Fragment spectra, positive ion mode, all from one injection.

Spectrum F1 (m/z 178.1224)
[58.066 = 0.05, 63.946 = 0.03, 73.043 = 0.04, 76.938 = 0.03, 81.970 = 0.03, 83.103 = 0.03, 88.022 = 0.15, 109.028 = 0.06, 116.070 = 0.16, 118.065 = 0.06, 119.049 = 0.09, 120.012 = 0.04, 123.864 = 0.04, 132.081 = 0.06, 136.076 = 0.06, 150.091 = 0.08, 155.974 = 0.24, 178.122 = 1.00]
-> Ion formula probably C11H16NO+. It comes off at 7.9 min.

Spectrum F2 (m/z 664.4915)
[55.055 = 0.03, 57.070 = 0.47 <C4H9+>, 67.055 = 0.16 <C5H7+>, 69.070 = 0.24 <C5H9+>, 71.086 = 0.36 <C5H11+>, 81.070 = 0.29 <C6H9+>, 83.086 = 0.22 <C6H11+>, 85.101 = 0.22 <C6H13+>, 89.060 = 0.09, 95.085 = 0.47 <C7H11+>, 96.088 = 0.02, 97.101 = 0.17 <C7H13+>, 102.943 = 0.03, 109.101 = 0.26 <C8H13+>, 111.116 = 0.04 <C8H15+>, 123.117 = 0.08 <C9H15+>, 133.085 = 0.02, 137.132 = 0.03, 151.148 = 0.02, 199.248 = 0.02, 225.223 = 0.04, 254.248 = 0.04, 268.263 = 0.10 <C17H34NO+>, 287.892 = 0.02, 296.287 = 0.02, 296.989 = 0.02, 522.524 = 0.31 <C34H68NO2+>, 523.467 = 1.00, 523.531 = 0.17, 524.474 = 0.18, 567.958 = 0.02]
-> Ion formula C35H71NO8P+; adduct and structure open. Likely class: Glycerophospholipids. It comes off at 7.9 min.

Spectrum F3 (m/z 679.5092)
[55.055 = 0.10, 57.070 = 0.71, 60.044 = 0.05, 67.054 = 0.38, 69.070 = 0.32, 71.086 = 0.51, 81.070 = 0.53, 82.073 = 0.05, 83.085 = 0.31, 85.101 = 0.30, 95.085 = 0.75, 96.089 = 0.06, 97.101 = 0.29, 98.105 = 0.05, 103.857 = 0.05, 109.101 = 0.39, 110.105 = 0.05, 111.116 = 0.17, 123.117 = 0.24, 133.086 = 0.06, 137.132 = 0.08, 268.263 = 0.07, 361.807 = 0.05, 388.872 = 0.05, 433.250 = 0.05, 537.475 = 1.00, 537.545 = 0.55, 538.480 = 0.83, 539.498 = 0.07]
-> Ion formula probably C36H73NO8P+. Likely class: Glycerophospholipids. What was isolated is the M+1 isotope of that ion. It comes off at 8.5 min.

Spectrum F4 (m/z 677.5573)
[57.070 = 0.07 <C4H9+>, 61.092 = 0.04, 81.070 = 0.24 <C6H9+>, 87.044 = 0.06 <C4H7O2+>, 89.060 = 0.30, 93.070 = 0.06 <C7H9+>, 95.085 = 0.08 <C7H11+>, 97.101 = 0.06 <C7H13+>, 109.101 = 0.06 <C8H13+>, 109.142 = 0.05, 133.085 = 0.09, 345.932 = 0.06, 518.532 = 0.07 <C35H68NO+>, 536.475 = 0.07, 536.541 = 1.00 <C35H70NO2+>, 537.542 = 0.27, 639.945 = 0.07]
-> Likely the lipid PE-Cer 35:0;O2 (C37H77N2O6P, [M+H]+). It comes off at 8.0 min.

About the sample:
Instrument: Q Exactive
Study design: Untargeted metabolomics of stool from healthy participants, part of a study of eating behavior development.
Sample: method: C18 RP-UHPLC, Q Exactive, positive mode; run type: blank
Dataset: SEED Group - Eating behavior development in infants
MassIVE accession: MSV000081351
